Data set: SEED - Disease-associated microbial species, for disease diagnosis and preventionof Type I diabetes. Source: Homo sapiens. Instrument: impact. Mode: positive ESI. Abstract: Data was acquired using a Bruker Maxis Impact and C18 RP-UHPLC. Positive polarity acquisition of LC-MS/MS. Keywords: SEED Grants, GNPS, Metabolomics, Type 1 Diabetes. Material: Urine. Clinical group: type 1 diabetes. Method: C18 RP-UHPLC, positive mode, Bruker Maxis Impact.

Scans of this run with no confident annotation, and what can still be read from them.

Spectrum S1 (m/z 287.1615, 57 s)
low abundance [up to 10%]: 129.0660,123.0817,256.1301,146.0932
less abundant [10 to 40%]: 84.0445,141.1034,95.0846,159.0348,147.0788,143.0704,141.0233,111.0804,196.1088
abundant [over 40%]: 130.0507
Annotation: Losses from the precursor: C6H10O4 to 141.1034. Fragments with one fitting formula: 141.1034 C7H13N2O+, 130.0507 C5H8NO3+, 129.0660 C5H9N2O2+, 123.0817 C8H11O+, 84.0445 C4H6NO+. No confident formula. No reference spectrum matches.

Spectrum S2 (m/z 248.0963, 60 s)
low abundance [up to 10%]: 125.0591,95.0492 [C6H7O+],109.0649 [C7H9O+],108.0536,105.0453,171.0659 [C8H11O4+ (loss of C2H7NS)]
less abundant [10 to 40%]: 135.0451 [C8H7O2+],79.0543 [C6H7+],111.0441 [C6H7O2+],83.0496 [C5H7O+],129.0553 [C6H9O3+],153.0561 [C8H9O3+ (loss of C2H9NOS)]
abundant [over 40%]: 134.0605,107.0493 [C7H7O+]
Annotation: Best ion formula, uncertain: C10H18NO4S+.

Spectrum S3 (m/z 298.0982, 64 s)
low abundance [up to 10%]: 84.0446 [C4H6NO+],109.0649 [C7H9O+],85.0286 [C4H5O2+],81.0693 [C6H9+],154.0866 [C8H12NO2+],127.0770,155.0692,119.0369
less abundant [10 to 40%]: 130.0509 [C5H8NO3+],137.0617
abundant [over 40%]: 136.0625 [C5H6N5+]
Annotation: [M+H]+ of C11H15N5O3S; a weak lead is 5'-methylthioadenosine, CSCC1OC(n2cnc3c(N)ncnc32)C(O)C1O or something close to it.
Possible structures for C11H15N5O3S [M+H]+ (probability): 22% 5'-methylthioadenosine, CSCC1OC(n2cnc3c(N)ncnc32)C(O)C1O; 3% CCSC1OC(n2cnc3c(N)ncnc32)C(O)C1O (in silico); 75% something else

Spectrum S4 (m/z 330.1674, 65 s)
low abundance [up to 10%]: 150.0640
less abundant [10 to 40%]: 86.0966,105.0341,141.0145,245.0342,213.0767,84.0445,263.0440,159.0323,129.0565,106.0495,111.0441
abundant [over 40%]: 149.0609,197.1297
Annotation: Fragments with one fitting formula: 106.0495 C3H8NO3+, 86.0966 C5H12N+, 84.0445 C4H6NO+. Tentative formulas, best first: C14H24N3O6+ (70% of fragment height). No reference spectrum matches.

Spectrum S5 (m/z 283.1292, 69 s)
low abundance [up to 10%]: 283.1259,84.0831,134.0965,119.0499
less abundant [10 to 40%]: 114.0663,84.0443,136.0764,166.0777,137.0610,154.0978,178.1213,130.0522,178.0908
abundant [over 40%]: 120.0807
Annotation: Fragments with one fitting formula: 154.0978 C7H12N3O+, 137.0610 C8H9O2+, 136.0764 C8H10NO+, 134.0965 C9H12N+, 120.0807 C8H10N+, 114.0663 C4H8N3O+, 84.0443 C4H6NO+. No confident formula. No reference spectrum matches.

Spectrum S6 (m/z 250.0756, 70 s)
low abundance [up to 10%]: 144.0472,147.0638,156.0767,135.0658,76.0220 [C2H6NS+]
less abundant [10 to 40%]: 137.0601 [C8H9O2+],110.0708,109.0651 [C7H9O+],162.0577,155.0704 [C8H11O3+ (loss of CH5NO2S)],111.0442 [C6H7O2+],129.0556 [C6H9O3+],119.0156 [C4H7O2S+]
abundant [over 40%]: 134.0605 [C8H8NO+]
Annotation: Likely formula C9H15NO5S ([M+H]+, ion C9H16NO5S+). Class: Carboxylic acids and derivatives. This scan alone may not settle the call.
Possible structures for C9H15NO5S [M+H]+ (probability): 24% CC(=O)NC(CSCC(C)C(=O)O)C(=O)O; 3% 2-(2-acetamido-2-carboxyethyl)sulfanylbutanoic acid, CCC(SCC(NC(C)=O)C(=O)O)C(=O)O; 73% something else

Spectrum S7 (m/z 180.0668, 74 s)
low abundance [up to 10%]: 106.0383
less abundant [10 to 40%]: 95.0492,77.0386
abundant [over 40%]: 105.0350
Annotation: Ion formula C9H10NO3+; adduct and structure open. Some main peaks are unassigned, so the spectrum may be mixed.

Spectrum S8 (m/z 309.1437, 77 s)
low abundance [up to 10%]: 123.0525 [C4H8N2NaO+],162.0923 [C10H12NO+],210.0466,105.0350
less abundant [10 to 40%]: 134.0612 [C8H8NO+],292.1177 [C13H19NNaO5+ (loss of NH3)],151.0476 [C5H8N2NaO2+],181.0841 [C8H14NaO3+],152.0319 [C5H7NNaO3+],264.1234,180.0093,169.0588 [C5H10N2NaO3+],307.1684
abundant [over 40%]: 309.1419 [C13H22N2NaO5+ (precursor)]
Annotation: Best ion formula, uncertain: C13H22N2NaO5+. Class: Carboxylic acids and derivatives.
